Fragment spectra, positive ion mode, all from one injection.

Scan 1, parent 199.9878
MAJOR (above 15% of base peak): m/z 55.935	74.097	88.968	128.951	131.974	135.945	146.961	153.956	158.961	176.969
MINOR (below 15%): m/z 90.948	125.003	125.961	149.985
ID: Reads as inorganic or metal-containing ion. Estimated probability 0.80. Elutes at 163 s.

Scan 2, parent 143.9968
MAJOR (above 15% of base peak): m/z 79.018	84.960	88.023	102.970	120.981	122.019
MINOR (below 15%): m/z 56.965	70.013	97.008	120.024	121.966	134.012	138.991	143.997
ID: Reads as inorganic or metal-containing ion. This scan alone may not settle the call. Estimated probability 0.78. Elutes at 163 s.

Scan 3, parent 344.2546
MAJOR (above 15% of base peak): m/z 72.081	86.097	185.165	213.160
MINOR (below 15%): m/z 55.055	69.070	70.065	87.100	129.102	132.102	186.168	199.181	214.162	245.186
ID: Tentatively Val-Leu-Ile, CCC(C)C(NC(=O)C(CC(C)C)NC(=O)C(N)C(C)C)C(=O)O or a related isomer (C17H33N3O4, [M+H]+). Estimated probability 0.52. Elutes at 164 s.
Assigned peaks: 72.081: C4H10N+; 86.097: C5H12N+; 185.165: C10H21N2O+; 213.160: C11H21N2O2+; 245.186: C12H25N2O3+ (C5H9NO lost)
Possible structures for C17H33N3O4 [M+H]+ (probability): Val-Ile-Ile, CCC(C)C(NC(=O)C(NC(=O)C(N)C(C)C)C(C)CC)C(=O)O (6%); Val-Ile-Leu, CCC(C)C(NC(=O)C(N)C(C)C)C(=O)NC(CC(C)C)C(=O)O (4%); Val-Leu-Ile, CCC(C)C(NC(=O)C(CC(C)C)NC(=O)C(N)C(C)C)C(=O)O (3%); other (87%)

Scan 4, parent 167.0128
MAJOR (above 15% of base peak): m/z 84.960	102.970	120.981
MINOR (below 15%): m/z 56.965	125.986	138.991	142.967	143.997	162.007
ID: Reads as inorganic or metal-containing ion. Estimated probability 0.80. Elutes at 165 s.

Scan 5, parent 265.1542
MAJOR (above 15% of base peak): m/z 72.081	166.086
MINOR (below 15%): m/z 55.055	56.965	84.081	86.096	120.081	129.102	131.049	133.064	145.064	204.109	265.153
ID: Likely Valylphenylalanine, CC(C)C(N)C(=O)NC(Cc1ccccc1)C(=O)O or a close isomer (C14H20N2O3, [M+H]+). Likely class: Carboxylic acids and derivatives. Estimated probability 0.86. Elutes at 165 s.
Assigned peaks: 55.055: C4H7+; 72.081: C4H10N+; 86.096: C5H12N+; 120.081: C8H10N+; 166.086: C9H12NO2+ (C5H9NO lost); 265.153: C14H21N2O3+ (precursor)
Possible structures for C14H20N2O3 [M+H]+ (probability): Valylphenylalanine, CC(C)C(N)C(=O)NC(Cc1ccccc1)C(=O)O (38%); other (62%)

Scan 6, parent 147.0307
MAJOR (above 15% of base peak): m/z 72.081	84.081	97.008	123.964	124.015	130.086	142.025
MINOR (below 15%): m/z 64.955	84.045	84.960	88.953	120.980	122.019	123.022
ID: No confident match or formula. Elutes at 165 s.

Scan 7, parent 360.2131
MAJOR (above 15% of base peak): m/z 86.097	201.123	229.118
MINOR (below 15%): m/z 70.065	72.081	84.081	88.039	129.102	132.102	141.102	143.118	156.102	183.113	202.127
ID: Tentatively Asp-Leu-Ile, CCC(C)C(NC(=O)C(CC(C)C)NC(=O)C(N)CC(=O)O)C(=O)O or a related isomer (C16H29N3O6, [M+H]+). Estimated probability 0.51. Elutes at 166 s.
Assigned peaks: 70.065: C4H8N+; 72.081: C4H10N+; 86.097: C5H12N+; 129.102: C6H13N2O+; 132.102: C6H14NO2+; 141.102: C7H13N2O+; 143.118: C7H15N2O+; 156.102: C8H14NO2+; 183.113: C9H15N2O2+; 201.123: C9H17N2O3+; 229.118: C10H17N2O4+
Possible structures for C16H29N3O6 [M+H]+ (probability): Asp-Ile-Ile, CCC(C)C(NC(=O)C(NC(=O)C(N)CC(=O)O)C(C)CC)C(=O)O (11%); Asp-Leu-Ile, CCC(C)C(NC(=O)C(CC(C)C)NC(=O)C(N)CC(=O)O)C(=O)O (8%); Asp-Leu-Leu, CC(C)CC(NC(=O)C(CC(C)C)NC(=O)C(N)CC(=O)O)C(=O)O (7%); Asp-Ile-Leu, CCC(C)C(NC(=O)C(N)CC(=O)O)C(=O)NC(CC(C)C)C(=O)O (7%); other (67%)

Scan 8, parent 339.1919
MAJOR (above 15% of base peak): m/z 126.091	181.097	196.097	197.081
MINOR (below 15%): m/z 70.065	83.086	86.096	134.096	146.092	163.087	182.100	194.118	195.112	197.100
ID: Tentative composition C17H27N2O5+. Another ion of the same compound would help confirm this. Estimated probability 0.70. Elutes at 167 s.
Assigned peaks: 70.065: C4H8N+; 83.086: C6H11+; 86.096: C5H12N+; 126.091: C7H12NO+; 134.096: C9H12N+; 163.087: C9H11N2O+; 181.097: C9H13N2O2+; 194.118: C11H16NO2+; 195.112: C10H15N2O2+; 196.097: C10H14NO3+; 197.081: C10H13O4+

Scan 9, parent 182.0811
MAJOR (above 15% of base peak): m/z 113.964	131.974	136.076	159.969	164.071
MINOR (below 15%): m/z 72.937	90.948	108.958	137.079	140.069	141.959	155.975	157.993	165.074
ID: Tentative composition C9H12NO3+. Estimated probability 0.68. Elutes at 167 s.
Assigned peaks: 136.076: C8H10NO+ (CH2O2 lost); 164.071: C9H10NO2+ (H2O lost)
Possible structures for C9H11NO3 [M+H]+ (probability): Tyrosine, NC(Cc1ccc(O)cc1)C(=O)O (12%); other (88%)

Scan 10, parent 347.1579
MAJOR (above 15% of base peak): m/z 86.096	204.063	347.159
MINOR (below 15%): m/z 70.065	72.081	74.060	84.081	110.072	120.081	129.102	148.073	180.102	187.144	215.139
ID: By mass alone: 129.102 C6H13N2O+, 120.081 C8H10N+, 86.096 C5H12N+, 84.081 C5H10N+, 74.060 C3H8NO+, 72.081 C4H10N+, 70.065 C4H8N+. Often a marker: 86.096 (leucine or isoleucine immonium), 84.081 (lysine or pipecolate immonium); isomers are possible. Elutes at 168 s.

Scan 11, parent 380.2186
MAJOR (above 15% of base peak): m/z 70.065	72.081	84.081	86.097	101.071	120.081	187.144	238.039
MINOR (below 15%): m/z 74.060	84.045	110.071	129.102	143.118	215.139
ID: Tentatively Thr-Ile-Phe, CCC(C)C(NC(=O)C(N)C(C)O)C(=O)NC(Cc1ccccc1)C(=O)O or a related isomer (C19H29N3O5, [M+H]+). Likely class: Polypeptides. Estimated probability 0.52. Elutes at 169 s.
Assigned peaks: 70.065: C4H8N+; 72.081: C4H10N+; 74.060: C3H8NO+; 84.045: C4H6NO+; 84.081: C5H10N+; 86.097: C5H12N+; 101.071: C4H9N2O+; 110.071: C5H8N3+; 120.081: C8H10N+; 129.102: C6H13N2O+; 143.118: C7H15N2O+; 187.144: C9H19N2O2+; 215.139: C10H19N2O3+
Possible structures for C19H29N3O5 [M+H]+ (probability): Thr-Ile-Phe, CCC(C)C(NC(=O)C(N)C(C)O)C(=O)NC(Cc1ccccc1)C(=O)O (44%); Thr-Leu-Phe, CC(C)CC(NC(=O)C(N)C(C)O)C(=O)NC(Cc1ccccc1)C(=O)O (7%); other (49%)

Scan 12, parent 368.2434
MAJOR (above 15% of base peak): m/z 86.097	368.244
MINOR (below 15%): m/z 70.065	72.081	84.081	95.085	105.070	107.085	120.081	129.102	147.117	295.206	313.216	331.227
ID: Tentative composition C20H34NO5+. Estimated probability 0.53. Elutes at 170 s.
Assigned peaks: 70.065: C4H8N+; 72.081: C4H10N+; 84.081: C5H10N+; 86.097: C5H12N+; 95.085: C7H11+; 105.070: C8H9+; 107.085: C8H11+; 120.081: C8H10N+; 147.117: C11H15+; 368.244: C20H34NO5+ (precursor)

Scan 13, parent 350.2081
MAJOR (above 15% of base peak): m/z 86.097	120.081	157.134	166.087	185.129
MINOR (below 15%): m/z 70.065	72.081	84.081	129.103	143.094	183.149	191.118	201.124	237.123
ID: Likely Ile-Ala-Phe, CCC(C)C(N)C(=O)NC(C)C(=O)NC(Cc1ccccc1)C(=O)O or a close isomer (C18H27N3O4, [M+H]+). Estimated probability 0.71. Elutes at 171 s.
Assigned peaks: 70.065: C4H8N+; 72.081: C4H10N+; 84.081: C5H10N+; 86.097: C5H12N+; 120.081: C8H10N+; 157.134: C8H17N2O+; 166.087: C9H12NO2+; 183.149: C10H19N2O+; 185.129: C9H17N2O2+; 191.118: C11H15N2O+; 201.124: C9H17N2O3+; 237.123: C12H17N2O3+
Possible structures for C18H27N3O4 [M+H]+ (probability): Ile-Ala-Phe, CCC(C)C(N)C(=O)NC(C)C(=O)NC(Cc1ccccc1)C(=O)O (71%); Leu-Ala-Phe, CC(C)CC(N)C(=O)NC(C)C(=O)NC(Cc1ccccc1)C(=O)O (6%); other (23%)

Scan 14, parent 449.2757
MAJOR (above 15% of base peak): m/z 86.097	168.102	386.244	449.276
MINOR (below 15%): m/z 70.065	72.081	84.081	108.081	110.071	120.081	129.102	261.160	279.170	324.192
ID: Tentative composition C23H37N4O5+. This scan alone may not settle the call. Estimated probability 0.74. Elutes at 172 s.
Assigned peaks: 70.065: C4H8N+; 72.081: C4H10N+; 84.081: C5H10N+; 86.097: C5H12N+; 108.081: C7H10N+; 110.071: C5H8N3+; 120.081: C8H10N+; 129.102: C6H13N2O+; 168.102: C9H14NO2+; 261.160: C15H21N2O2+; 279.170: C15H23N2O3+; 324.192: C16H26N3O4+; 386.244: C22H32N3O3+ (CH5NO2 lost); 449.276: C23H37N4O5+ (precursor)

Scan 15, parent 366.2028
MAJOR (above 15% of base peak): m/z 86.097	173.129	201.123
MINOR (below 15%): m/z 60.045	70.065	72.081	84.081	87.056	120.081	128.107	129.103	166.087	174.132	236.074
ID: Tentatively Ser-Leu-Phe, CC(C)CC(NC(=O)C(N)CO)C(=O)NC(Cc1ccccc1)C(=O)O or a related isomer (C18H27N3O5, [M+H]+). Likely class: Polypeptides. Estimated probability 0.53. Elutes at 172 s.
Assigned peaks: 60.045: C2H6NO+; 70.065: C4H8N+; 86.097: C5H12N+; 87.056: C3H7N2O+; 120.081: C8H10N+; 128.107: C7H14NO+; 166.087: C9H12NO2+; 173.129: C8H17N2O2+; 201.123: C9H17N2O3+
Possible structures for C18H27N3O5 [M+H]+ (probability): Ser-Leu-Phe, CC(C)CC(NC(=O)C(N)CO)C(=O)NC(Cc1ccccc1)C(=O)O (26%); Ser-Ile-Phe, CCC(C)C(NC(=O)C(N)CO)C(=O)NC(Cc1ccccc1)C(=O)O (7%); other (67%)

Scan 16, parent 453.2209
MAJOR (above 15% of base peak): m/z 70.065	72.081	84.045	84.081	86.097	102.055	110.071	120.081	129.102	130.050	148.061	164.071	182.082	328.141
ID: Tentative composition C22H33N2O8+. This scan alone may not settle the call. Estimated probability 0.71. Elutes at 172 s.
Assigned peaks: 70.065: C4H8N+; 72.081: C4H10N+; 84.045: C4H6NO+; 84.081: C5H10N+; 86.097: C5H12N+; 102.055: C4H8NO2+; 120.081: C8H10N+; 129.102: C6H13N2O+; 130.050: C5H8NO3+; 148.061: C5H10NO4+; 164.071: C9H10NO2+; 182.082: C9H12NO3+

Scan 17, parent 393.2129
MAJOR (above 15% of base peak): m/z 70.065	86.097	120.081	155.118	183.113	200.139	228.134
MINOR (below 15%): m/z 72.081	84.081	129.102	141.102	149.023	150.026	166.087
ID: Tentatively Asn-Ile-Phe, CCC(C)C(NC(=O)C(N)CC(N)=O)C(=O)NC(Cc1ccccc1)C(=O)O or a related isomer (C19H28N4O5, [M+H]+). Estimated probability 0.52. Elutes at 173 s.
Assigned peaks: 70.065: C4H8N+; 72.081: C4H10N+; 84.081: C5H10N+; 86.097: C5H12N+; 120.081: C8H10N+; 129.102: C6H13N2O+; 141.102: C7H13N2O+; 149.023: C8H5O3+; 155.118: C8H15N2O+; 166.087: C9H12NO2+; 183.113: C9H15N2O2+; 200.139: C9H18N3O2+; 228.134: C10H18N3O3+
Possible structures for C19H28N4O5 [M+H]+ (probability): Asn-Ile-Phe, CCC(C)C(NC(=O)C(N)CC(N)=O)C(=O)NC(Cc1ccccc1)C(=O)O (9%); Asn-Leu-Phe, CC(C)CC(NC(=O)C(N)CC(N)=O)C(=O)NC(Cc1ccccc1)C(=O)O (8%); other (83%)

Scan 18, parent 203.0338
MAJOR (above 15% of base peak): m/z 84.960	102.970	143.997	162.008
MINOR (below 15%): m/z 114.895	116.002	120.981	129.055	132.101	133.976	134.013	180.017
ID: Probably not a sample metabolite as such: calcium adduct ion, CaC5H11N2O4+. Estimated probability 0.66. Elutes at 173 s.

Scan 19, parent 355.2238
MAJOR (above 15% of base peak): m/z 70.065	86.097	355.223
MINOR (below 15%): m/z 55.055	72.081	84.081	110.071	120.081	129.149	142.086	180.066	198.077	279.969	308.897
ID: By mass alone: 142.086 C7H12NO2+, 120.081 C8H10N+, 110.071 C5H8N3+, 86.097 C5H12N+, 84.081 C5H10N+, 72.081 C4H10N+, 70.065 C4H8N+, 55.055 C4H7+. Often a marker: 120.081 (phenylalanine immonium), 110.071 (histidine immonium), 86.097 (leucine or isoleucine immonium); isomers are possible. Elutes at 174 s.

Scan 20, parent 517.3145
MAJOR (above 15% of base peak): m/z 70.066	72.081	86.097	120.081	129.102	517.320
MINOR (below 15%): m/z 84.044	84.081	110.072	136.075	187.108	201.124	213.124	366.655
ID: By mass alone: 136.075 C8H10NO+, 129.102 C6H13N2O+, 120.081 C8H10N+, 86.097 C5H12N+, 84.081 C5H10N+, 84.044 C4H6NO+, 72.081 C4H10N+, 70.066 C4H8N+. Often a marker: 120.081 (phenylalanine immonium), 86.097 (leucine or isoleucine immonium), 70.066 (proline immonium); isomers are possible. Elutes at 174 s.

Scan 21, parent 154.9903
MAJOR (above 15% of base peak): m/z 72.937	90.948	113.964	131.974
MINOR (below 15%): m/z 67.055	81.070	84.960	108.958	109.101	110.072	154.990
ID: Reads as inorganic or metal-containing ion. Estimated probability 0.80. Elutes at 174 s.

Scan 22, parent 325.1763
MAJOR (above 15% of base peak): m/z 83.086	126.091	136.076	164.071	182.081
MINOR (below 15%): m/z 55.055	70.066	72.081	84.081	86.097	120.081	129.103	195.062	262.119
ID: Formula candidates: C16H25N2O5+, score 0.36. By mass alone: 136.076 C8H10NO+, 126.091 C7H12NO+, 120.081 C8H10N+, 86.097 C5H12N+, 84.081 C5H10N+, 83.086 C6H11+, 72.081 C4H10N+, 55.055 C4H7+. Often a marker: 136.076 (tyrosine immonium); isomers are possible. Elutes at 175 s.

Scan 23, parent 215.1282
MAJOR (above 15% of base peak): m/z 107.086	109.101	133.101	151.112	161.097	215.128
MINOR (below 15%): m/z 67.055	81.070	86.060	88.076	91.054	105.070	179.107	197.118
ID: A weak lead: FA 11:2;O2, C11H18O4, [M+H]+. Estimated probability 0.60. Elutes at 175 s.
Assigned peaks: 67.055: C5H7+; 81.070: C6H9+; 91.054: C7H7+; 105.070: C8H9+; 107.086: C8H11+; 109.101: C8H13+; 133.101: C10H13+ (CH6O4 lost); 151.112: C10H15O+ (CH2O2 + H2O lost); 161.097: C11H13O+ (3 H2O lost); 179.107: C11H15O2+ (2 H2O lost); 197.118: C11H17O3+ (H2O lost); 215.128: C11H19O4+ (precursor)

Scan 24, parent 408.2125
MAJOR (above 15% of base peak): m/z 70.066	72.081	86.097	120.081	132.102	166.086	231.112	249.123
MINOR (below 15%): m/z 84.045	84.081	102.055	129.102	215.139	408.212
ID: Tentatively Glu-Ile-Phe, CCC(C)C(NC(=O)C(N)CCC(=O)O)C(=O)NC(Cc1ccccc1)C(=O)O or a related isomer (C20H29N3O6, [M+H]+). Estimated probability 0.52. Elutes at 175 s.
Assigned peaks: 70.066: C4H8N+; 72.081: C4H10N+; 84.045: C4H6NO+; 84.081: C5H10N+; 86.097: C5H12N+; 102.055: C4H8NO2+; 120.081: C8H10N+; 129.102: C6H13N2O+; 132.102: C6H14NO2+; 166.086: C9H12NO2+; 215.139: C10H19N2O3+; 231.112: C13H15N2O2+; 249.123: C13H17N2O3+; 408.212: C20H30N3O6+ (precursor)
Possible structures for C20H29N3O6 [M+H]+ (probability): Glu-Phe-Ile, CCC(C)C(NC(=O)C(Cc1ccccc1)NC(=O)C(N)CCC(=O)O)C(=O)O (10%); Glu-Ile-Phe, CCC(C)C(NC(=O)C(N)CCC(=O)O)C(=O)NC(Cc1ccccc1)C(=O)O (7%); other (83%)

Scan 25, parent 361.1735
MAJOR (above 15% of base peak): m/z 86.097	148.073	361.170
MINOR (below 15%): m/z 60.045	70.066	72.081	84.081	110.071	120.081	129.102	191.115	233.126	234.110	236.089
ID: By mass alone: 129.102 C6H13N2O+, 120.081 C8H10N+, 110.071 C5H8N3+, 86.097 C5H12N+, 84.081 C5H10N+, 72.081 C4H10N+, 70.066 C4H8N+, 60.045 C2H6NO+. Often a marker: 120.081 (phenylalanine immonium), 86.097 (leucine or isoleucine immonium), 84.081 (lysine or pipecolate immonium); isomers are possible. Elutes at 176 s.

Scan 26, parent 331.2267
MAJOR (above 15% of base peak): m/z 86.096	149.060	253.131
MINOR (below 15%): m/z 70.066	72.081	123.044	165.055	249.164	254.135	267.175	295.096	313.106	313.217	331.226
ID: By mass alone: 123.044 C7H7O2+, 86.096 C5H12N+, 72.081 C4H10N+, 70.066 C4H8N+. Often a marker: 86.096 (leucine or isoleucine immonium); isomers are possible. Elutes at 177 s.

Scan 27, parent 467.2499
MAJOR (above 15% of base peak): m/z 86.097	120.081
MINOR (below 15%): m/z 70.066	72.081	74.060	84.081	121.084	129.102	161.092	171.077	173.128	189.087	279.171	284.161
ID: Tentative composition C22H35N4O7+. Estimated probability 0.61. Elutes at 177 s.
Assigned peaks: 70.066: C4H8N+; 72.081: C4H10N+; 74.060: C3H8NO+; 84.081: C5H10N+; 86.097: C5H12N+; 120.081: C8H10N+; 129.102: C6H13N2O+; 173.128: C8H17N2O2+; 189.087: C7H13N2O4+; 279.171: C15H23N2O3+; 284.161: C13H22N3O4+

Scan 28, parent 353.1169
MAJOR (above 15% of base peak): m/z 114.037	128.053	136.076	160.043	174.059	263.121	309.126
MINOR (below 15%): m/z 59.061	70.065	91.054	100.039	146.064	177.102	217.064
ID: [M+H]+ of C16H20N2O5S; best candidate, uncertain: Benzylpenicilloic acid, CC1(C)SC(C(NC(=O)Cc2ccccc2)C(=O)O)NC1C(=O)O. Likely class: Carboxylic acids and derivatives. Estimated probability 0.70. Elutes at 177 s.
Assigned peaks: 59.061: C2H7N2+; 70.065: C4H8N+; 91.054: C7H7+; 100.039: C4H6NO2+; 114.037: C5H8NS+; 128.053: C6H10NS+; 136.076: C8H10NO+; 146.064: C6H12NOS+; 160.043: C6H10NO2S+; 174.059: C7H12NO2S+; 177.102: C10H13N2O+; 217.064: C8H13N2O3S+; 263.121: C14H19N2OS+ (C2H2O4 lost); 309.126: C15H21N2O3S+ (CO2 lost)
Possible structures for C16H20N2O5S [M+H]+ (probability): Benzylpenicilloic acid, CC1(C)SC(C(NC(=O)Cc2ccccc2)C(=O)O)NC1C(=O)O (70%); CC1(C)C(C(=O)O)N2C(=O)C(NC(=O)Cc3ccccc3)C2[SH]1O (7%); other (23%)

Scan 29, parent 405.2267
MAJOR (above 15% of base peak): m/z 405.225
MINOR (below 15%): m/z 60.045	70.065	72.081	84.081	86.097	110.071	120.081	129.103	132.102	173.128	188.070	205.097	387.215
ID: By mass alone: 129.103 C6H13N2O+, 120.081 C8H10N+, 110.071 C5H8N3+, 86.097 C5H12N+, 84.081 C5H10N+, 72.081 C4H10N+, 70.065 C4H8N+, 60.045 C2H6NO+. Often a marker: 120.081 (phenylalanine immonium), 86.097 (leucine or isoleucine immonium), 84.081 (lysine or pipecolate immonium); isomers are possible. Elutes at 179 s.

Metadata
Organism: Rattus norvegicus
Mass spectrometer: maXis
Preparation in this study: Fecal pellets (50 mg) extracted in 50% MeOH with bead homogenization, lyophilized and resuspended. Kinetex C18 UHPLC with a water/acetonitrile formic acid gradient, positive ESI, data-dependent MS/MS.
Material: feces
Method: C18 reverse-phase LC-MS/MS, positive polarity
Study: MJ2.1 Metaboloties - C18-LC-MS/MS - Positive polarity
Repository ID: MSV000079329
